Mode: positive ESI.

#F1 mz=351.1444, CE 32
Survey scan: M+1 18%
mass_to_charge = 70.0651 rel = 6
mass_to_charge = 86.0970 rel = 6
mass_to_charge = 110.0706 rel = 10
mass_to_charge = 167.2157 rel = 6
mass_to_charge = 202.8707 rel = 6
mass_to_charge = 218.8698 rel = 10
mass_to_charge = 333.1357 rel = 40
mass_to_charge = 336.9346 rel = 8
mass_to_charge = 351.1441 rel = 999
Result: Fragments with one fitting formula: 86.0970 C5H12N+, 70.0651 C4H8N+. Candidate ion formulas, none certain: C19H19N4O3+ 0.09. Observed at 5.0 min.

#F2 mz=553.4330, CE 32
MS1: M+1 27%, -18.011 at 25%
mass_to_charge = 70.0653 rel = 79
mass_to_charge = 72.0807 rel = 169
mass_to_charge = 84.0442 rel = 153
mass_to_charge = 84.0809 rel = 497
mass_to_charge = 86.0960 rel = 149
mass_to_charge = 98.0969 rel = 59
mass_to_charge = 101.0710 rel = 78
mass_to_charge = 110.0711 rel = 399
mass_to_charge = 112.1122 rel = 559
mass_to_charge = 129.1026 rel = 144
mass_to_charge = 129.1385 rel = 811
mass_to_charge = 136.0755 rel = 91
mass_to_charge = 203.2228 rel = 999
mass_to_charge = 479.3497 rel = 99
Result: Fragments with one fitting formula: 136.0755 C8H10NO+, 129.1385 C7H17N2+, 129.1026 C6H13N2O+, 112.1122 C7H14N+, 110.0711 C5H8N3+, 101.0710 C4H9N2O+, 98.0969 C6H12N+, 86.0960 C5H12N+, 84.0809 C5H10N+, 84.0442 C4H6NO+, 72.0807 C4H10N+, 70.0653 C4H8N+. Observed at 5.0 min.

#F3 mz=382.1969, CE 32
mass_to_charge = 55.0549 rel = 113 assignment = C4H7+
mass_to_charge = 72.0808 rel = 639 assignment = C4H10N+
mass_to_charge = 84.0813 rel = 94 assignment = C5H10N+
mass_to_charge = 86.0965 rel = 999 assignment = C5H12N+
mass_to_charge = 110.0717 rel = 287 assignment = C5H8N3+
mass_to_charge = 129.1026 rel = 184 assignment = C6H13N2O+
mass_to_charge = 130.0507 rel = 97 assignment = C5H8NO3+
mass_to_charge = 136.0761 rel = 173 assignment = C8H10NO+
mass_to_charge = 165.0557 rel = 127 assignment = C9H9O3+
mass_to_charge = 173.1287 rel = 330 assignment = C8H17N2O2+
mass_to_charge = 182.0810 rel = 448 assignment = C9H12NO3+
mass_to_charge = 201.1232 rel = 481 assignment = C9H17N2O3+
mass_to_charge = 223.1077 rel = 103 assignment = C11H15N2O3+
mass_to_charge = 269.1127 rel = 503 assignment = C12H17N2O5+
Result: Tentatively Ile-Ser-Tyr, CCC(C)C(N)C(=O)NC(CO)C(=O)NC(Cc1ccc(O)cc1)C(=O)O or a related isomer (C18H27N3O6, [M+H]+). Likely class: Polypeptides. The spectrum may be mixed. Observed at 5.0 min.
Structure candidates for C18H27N3O6 [M+H]+, most likely first: Ile-Ser-Tyr, CCC(C)C(N)C(=O)NC(CO)C(=O)NC(Cc1ccc(O)cc1)C(=O)O: 0.52 | something else: 0.48

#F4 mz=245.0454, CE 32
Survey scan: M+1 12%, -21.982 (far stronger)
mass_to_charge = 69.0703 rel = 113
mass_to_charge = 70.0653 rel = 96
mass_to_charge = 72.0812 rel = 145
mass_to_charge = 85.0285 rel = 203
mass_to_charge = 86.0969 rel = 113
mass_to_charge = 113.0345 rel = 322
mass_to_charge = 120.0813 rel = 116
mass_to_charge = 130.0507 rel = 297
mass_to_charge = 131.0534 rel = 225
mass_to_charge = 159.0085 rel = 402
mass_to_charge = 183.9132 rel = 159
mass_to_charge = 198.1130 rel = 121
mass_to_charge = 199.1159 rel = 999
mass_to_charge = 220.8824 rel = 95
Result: Fragments with one fitting formula: 113.0345 C4H5N2O2+, 70.0653 C4H8N+. Observed at 5.0 min.

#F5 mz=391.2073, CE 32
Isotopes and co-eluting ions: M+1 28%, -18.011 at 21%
mass_to_charge = 70.0649 rel = 210 assignment = C4H8N+
mass_to_charge = 71.0852 rel = 133 assignment = C5H11+
mass_to_charge = 72.0805 rel = 278 assignment = C4H10N+
mass_to_charge = 86.0961 rel = 156 assignment = C5H12N+
mass_to_charge = 110.0712 rel = 444
mass_to_charge = 149.0235 rel = 999 assignment = C8H5O3+
mass_to_charge = 164.1092 rel = 181
mass_to_charge = 167.0334 rel = 143 assignment = C8H7O4+
mass_to_charge = 212.1258 rel = 141
mass_to_charge = 230.1398 rel = 600 assignment = C11H20NO4+
mass_to_charge = 307.1654 rel = 521 assignment = C16H23N2O4+
mass_to_charge = 337.1743 rel = 111
mass_to_charge = 355.1867 rel = 660 assignment = C17H27N2O6+
mass_to_charge = 373.1939 rel = 187
Result: Ion C17H31N2O8+, likely [M+H]+ of C17H30N2O8; structure open. Likely class: Carboxylic acids and derivatives. A better scan would help confirm this. Observed at 5.0 min.
Structure candidates for C17H30N2O8 [M+H]+, most likely first: CC(C)CC(NCC(=O)C(O)C(O)C(O)CO)C(=O)N1CCCC1C(=O)O (in silico): 0.13 | something else: 0.87

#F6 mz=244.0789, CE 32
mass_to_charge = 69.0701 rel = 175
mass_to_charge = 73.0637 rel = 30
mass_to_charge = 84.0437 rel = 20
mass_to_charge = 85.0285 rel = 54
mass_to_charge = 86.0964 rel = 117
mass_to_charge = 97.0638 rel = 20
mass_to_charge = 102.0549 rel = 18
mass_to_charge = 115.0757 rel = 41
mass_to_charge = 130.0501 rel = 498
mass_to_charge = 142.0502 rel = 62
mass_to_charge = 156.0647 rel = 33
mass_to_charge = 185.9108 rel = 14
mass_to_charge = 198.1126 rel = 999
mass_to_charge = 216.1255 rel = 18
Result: Ion formula C8H15NNaO6+; adduct and structure open. A better scan would help confirm this. The spectrum may be mixed. Observed at 5.0 min.

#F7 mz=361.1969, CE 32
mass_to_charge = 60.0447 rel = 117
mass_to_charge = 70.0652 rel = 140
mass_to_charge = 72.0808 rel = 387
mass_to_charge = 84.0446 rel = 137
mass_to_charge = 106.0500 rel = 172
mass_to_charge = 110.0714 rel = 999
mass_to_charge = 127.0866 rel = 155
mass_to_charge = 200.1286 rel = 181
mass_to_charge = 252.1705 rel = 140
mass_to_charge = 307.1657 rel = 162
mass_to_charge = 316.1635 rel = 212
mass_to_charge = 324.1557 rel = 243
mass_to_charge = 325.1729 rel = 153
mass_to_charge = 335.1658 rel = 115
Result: Ion formula C16H29N2O7+; adduct and structure open. A better scan would help confirm this. The spectrum may be mixed. Observed at 5.1 min.

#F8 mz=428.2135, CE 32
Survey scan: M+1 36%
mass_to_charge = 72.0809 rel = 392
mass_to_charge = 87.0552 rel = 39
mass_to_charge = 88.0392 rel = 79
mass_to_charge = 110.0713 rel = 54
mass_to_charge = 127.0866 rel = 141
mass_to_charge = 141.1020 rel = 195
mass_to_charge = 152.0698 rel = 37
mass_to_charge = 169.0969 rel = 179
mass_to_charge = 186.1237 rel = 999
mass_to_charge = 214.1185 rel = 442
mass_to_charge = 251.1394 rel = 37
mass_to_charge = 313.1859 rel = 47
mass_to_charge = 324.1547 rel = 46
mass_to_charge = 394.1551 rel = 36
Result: Candidate ion formulas, none certain: C18H30N5O7+ 0.52. The first would be C18H29N5O7 as [M+H]+. If C18H30N5O7+: peaks explained: 324.1547 C15H22N3O5+, 214.1185 C9H16N3O3+, 186.1237 C8H16N3O2+, 169.0969 C8H13N2O2+, 141.1020 C7H13N2O+, 127.0866 C6H11N2O+, 110.0713 C5H8N3+, 88.0392 C3H6NO2+, 72.0809 C4H10N+. Observed at 5.1 min.

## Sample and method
Species: Homo sapiens
Mass spectrometer: Thermo Q Exactive HF-X Orbitrap
Material: seminal plasma
Clinical group: normal semen quality
Birth outcome: Not-live birth
This injection: seminal quality: NSQ
Data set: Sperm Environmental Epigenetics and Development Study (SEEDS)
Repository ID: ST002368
